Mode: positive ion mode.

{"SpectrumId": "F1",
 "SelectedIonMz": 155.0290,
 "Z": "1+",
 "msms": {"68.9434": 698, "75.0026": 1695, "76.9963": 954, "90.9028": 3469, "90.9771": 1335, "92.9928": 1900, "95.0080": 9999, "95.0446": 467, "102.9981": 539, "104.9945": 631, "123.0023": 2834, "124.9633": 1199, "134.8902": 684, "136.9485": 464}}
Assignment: Mass differences fit CH4O to 123.0023, C2H4O2 to 95.0080. Formula: undetermined. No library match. Retention time: 1122 s.

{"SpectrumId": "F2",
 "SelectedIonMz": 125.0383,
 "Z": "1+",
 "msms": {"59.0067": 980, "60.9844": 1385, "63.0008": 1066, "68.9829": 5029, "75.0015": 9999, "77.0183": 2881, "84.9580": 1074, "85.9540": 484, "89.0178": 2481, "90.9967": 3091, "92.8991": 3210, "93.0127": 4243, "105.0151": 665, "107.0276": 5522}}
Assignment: Probably not a sample metabolite as such: aluminium adduct ion, AlC2H10O4+. (p = 0.68). Retention time: 1126 s.

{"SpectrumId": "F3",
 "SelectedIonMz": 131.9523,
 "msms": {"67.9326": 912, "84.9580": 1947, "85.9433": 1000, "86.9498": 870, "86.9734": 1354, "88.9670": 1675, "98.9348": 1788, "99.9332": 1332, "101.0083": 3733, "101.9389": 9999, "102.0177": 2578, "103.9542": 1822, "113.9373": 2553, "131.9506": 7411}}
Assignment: Likely inorganic or metal-containing ion. (p = 0.80). Retention time: 1126 s.

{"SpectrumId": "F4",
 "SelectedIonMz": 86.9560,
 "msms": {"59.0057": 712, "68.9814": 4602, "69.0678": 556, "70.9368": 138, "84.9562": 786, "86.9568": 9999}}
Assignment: Likely inorganic or metal-containing ion. This scan alone may not settle the call. (p = 0.73). Retention time: 1127 s.

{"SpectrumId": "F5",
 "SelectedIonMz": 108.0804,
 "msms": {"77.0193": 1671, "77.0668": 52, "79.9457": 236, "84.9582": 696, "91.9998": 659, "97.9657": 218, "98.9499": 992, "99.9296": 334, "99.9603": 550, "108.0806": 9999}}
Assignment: Tentative composition C7H10N+. Retention time: 1128 s.

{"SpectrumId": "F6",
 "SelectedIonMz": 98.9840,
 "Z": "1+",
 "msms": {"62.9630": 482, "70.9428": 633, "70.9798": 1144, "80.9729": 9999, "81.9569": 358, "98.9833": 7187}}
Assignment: Likely inorganic or metal-containing ion. (p = 0.80). Retention time: 1130 s.

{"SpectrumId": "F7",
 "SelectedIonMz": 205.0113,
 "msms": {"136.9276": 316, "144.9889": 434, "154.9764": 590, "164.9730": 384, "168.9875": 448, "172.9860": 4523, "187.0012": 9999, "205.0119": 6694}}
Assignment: Likely inorganic or metal-containing ion. This scan alone may not settle the call. (p = 0.75). Retention time: 1130 s.

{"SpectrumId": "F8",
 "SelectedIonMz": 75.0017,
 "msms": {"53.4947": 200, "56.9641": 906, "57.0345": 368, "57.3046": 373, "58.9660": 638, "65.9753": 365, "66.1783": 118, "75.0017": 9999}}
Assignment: Likely inorganic or metal-containing ion. (p = 0.80). Retention time: 1131 s.

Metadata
Source: Mus musculus
MS platform: 6545 Q-TOF LC/MS
Material: bronchoalveolar lavage fluid
Health: ARDS model
Extract: chloroform-methanol-water (1:3:1)
Latitude and longitude as deposited: 40.00 N, 83.02 W
Treatment: sham (no EV treatment)
Project: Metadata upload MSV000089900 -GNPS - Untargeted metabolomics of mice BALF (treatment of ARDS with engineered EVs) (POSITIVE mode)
